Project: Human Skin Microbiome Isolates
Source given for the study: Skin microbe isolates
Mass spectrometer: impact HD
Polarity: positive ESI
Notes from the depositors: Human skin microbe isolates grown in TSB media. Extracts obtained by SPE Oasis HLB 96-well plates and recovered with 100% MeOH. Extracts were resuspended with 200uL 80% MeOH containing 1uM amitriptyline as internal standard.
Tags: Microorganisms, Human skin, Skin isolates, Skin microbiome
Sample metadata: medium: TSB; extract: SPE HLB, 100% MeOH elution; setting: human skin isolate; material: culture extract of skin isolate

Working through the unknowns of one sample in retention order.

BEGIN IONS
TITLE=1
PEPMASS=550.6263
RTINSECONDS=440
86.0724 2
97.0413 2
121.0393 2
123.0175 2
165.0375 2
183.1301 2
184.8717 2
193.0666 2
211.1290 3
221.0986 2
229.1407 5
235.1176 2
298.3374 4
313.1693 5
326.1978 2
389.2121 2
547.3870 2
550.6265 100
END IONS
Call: Reads as inorganic or metal-containing ion. A better scan would help confirm this. (p = 0.76)

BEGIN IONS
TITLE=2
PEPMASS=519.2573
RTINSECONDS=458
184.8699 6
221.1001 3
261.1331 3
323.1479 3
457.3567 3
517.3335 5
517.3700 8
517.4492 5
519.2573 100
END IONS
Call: Tentative composition C27H34F3N4O3+. A better scan would help confirm this.

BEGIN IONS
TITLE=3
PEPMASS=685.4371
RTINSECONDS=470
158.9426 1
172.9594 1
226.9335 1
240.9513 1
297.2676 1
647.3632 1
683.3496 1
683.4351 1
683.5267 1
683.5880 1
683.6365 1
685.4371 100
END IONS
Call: Composition C42H63NaO4P+; not identified further. This ion alone may not settle the call.

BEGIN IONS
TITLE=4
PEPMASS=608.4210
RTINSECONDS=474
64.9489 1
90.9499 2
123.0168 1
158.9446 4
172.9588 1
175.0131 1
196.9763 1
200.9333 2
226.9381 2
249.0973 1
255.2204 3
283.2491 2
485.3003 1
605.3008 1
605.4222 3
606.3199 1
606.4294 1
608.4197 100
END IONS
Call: Tentative composition C31H64NO6P2+. A better scan would help confirm this.

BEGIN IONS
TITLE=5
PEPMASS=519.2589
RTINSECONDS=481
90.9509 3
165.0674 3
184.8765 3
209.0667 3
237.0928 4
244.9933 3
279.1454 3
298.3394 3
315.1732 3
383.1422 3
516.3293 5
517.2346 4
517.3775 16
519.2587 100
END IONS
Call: Tentative composition C26H40NaO9+. A better scan would help confirm this.

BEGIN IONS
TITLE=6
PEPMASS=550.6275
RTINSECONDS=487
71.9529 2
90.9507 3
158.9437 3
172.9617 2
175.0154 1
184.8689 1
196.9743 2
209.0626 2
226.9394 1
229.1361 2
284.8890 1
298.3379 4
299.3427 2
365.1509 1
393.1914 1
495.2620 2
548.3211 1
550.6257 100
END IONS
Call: Reads as inorganic or metal-containing ion. A better scan would help confirm this. (p = 0.78)

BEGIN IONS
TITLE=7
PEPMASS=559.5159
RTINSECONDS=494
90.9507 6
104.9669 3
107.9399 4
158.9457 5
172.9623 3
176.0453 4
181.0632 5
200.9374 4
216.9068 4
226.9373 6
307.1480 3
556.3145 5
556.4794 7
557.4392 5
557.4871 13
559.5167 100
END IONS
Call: Reads as inorganic or metal-containing ion. A better scan would help confirm this. (p = 0.78)

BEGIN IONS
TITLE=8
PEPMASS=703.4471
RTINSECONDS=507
158.9445 8 C2HNaO5P+
226.9378 22
439.1957 24
495.2660 68 C30H40O4P+
496.2662 11
551.3254 100 C32H49NaO4P+
552.3223 11
607.3898 94
608.3940 6
663.4559 44 C42H64O4P+ (loss of HNaO)
664.4615 10
685.4413 5
701.4138 18
701.5895 6
END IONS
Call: Tentative composition C42H65NaO5P+. (p = 0.87)

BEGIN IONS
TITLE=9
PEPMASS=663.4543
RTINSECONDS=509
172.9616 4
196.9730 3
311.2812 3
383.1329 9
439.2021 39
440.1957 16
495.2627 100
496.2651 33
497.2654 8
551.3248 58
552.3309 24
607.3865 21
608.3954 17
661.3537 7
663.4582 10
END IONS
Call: Composition C42H64O4P+; not identified further. A better scan would help confirm this.

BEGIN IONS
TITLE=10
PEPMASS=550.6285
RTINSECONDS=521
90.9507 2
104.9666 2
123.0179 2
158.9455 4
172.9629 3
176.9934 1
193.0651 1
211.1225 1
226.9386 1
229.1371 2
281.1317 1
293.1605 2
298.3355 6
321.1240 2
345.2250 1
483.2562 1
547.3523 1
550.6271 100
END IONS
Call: Reads as inorganic or metal-containing ion. A better scan would help confirm this. (p = 0.77)

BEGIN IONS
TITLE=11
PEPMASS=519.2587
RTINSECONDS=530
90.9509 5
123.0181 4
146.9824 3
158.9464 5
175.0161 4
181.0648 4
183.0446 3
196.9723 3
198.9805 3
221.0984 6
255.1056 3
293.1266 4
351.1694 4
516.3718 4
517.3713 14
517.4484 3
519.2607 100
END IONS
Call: Tentative composition C27H34F3N4O3+. A better scan would help confirm this.

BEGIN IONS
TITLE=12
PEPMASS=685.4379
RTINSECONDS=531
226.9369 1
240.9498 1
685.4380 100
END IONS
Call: Tentative composition C42H63NaO4P+. This ion alone may not settle the call.

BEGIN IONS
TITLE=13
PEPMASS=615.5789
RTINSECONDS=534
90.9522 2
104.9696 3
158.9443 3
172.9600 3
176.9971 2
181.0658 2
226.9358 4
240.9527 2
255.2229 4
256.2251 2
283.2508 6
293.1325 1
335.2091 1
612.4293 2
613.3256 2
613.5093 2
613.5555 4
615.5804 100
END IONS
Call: Reads as inorganic or metal-containing ion. (p = 0.80)

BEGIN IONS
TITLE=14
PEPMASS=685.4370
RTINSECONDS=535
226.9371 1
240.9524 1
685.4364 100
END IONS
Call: Tentative composition C42H63NaO4P+. This ion alone may not settle the call.

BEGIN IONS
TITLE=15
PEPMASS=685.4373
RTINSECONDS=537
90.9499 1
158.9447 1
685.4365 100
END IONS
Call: Tentative composition C42H63NaO4P+. This ion alone may not settle the call.

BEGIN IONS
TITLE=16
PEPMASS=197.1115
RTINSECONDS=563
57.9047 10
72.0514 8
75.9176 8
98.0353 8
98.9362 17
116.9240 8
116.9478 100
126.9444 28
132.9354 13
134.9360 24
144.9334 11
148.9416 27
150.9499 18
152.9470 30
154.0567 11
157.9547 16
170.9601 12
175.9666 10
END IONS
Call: Not annotated.

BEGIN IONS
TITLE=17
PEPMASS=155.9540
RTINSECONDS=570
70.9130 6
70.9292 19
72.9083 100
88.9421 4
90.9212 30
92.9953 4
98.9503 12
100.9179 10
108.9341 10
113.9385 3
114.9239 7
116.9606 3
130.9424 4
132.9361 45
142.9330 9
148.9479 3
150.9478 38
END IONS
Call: Reads as inorganic or metal-containing ion. (p = 0.80)

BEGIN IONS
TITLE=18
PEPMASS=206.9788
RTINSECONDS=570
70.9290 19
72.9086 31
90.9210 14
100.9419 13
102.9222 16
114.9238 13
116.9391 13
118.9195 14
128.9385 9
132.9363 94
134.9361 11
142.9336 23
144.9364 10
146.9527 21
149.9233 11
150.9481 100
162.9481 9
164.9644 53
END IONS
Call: Reads as inorganic or metal-containing ion. (p = 0.80)

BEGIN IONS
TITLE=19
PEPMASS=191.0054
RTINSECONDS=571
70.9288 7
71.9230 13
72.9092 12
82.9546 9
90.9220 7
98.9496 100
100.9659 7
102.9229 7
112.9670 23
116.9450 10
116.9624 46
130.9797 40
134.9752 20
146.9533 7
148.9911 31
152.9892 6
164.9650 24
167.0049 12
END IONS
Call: Reads as inorganic or metal-containing ion. (p = 0.80)

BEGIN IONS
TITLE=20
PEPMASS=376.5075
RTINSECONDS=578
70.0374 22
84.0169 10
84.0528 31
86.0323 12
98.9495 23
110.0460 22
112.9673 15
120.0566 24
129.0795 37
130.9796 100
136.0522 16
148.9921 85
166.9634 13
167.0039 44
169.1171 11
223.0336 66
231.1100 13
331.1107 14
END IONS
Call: Reads as inorganic or metal-containing ion. A better scan would help confirm this. (p = 0.78)

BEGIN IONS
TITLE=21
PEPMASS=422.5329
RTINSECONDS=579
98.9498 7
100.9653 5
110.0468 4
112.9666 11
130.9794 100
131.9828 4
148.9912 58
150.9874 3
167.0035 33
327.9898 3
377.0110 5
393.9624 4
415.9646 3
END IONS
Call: Reads as inorganic or metal-containing ion. (p = 0.80)

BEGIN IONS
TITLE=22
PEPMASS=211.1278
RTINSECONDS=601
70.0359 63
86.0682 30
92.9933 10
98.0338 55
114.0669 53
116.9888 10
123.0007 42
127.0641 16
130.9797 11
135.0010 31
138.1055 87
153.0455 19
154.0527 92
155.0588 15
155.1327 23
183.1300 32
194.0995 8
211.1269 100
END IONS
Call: No confident match or formula.
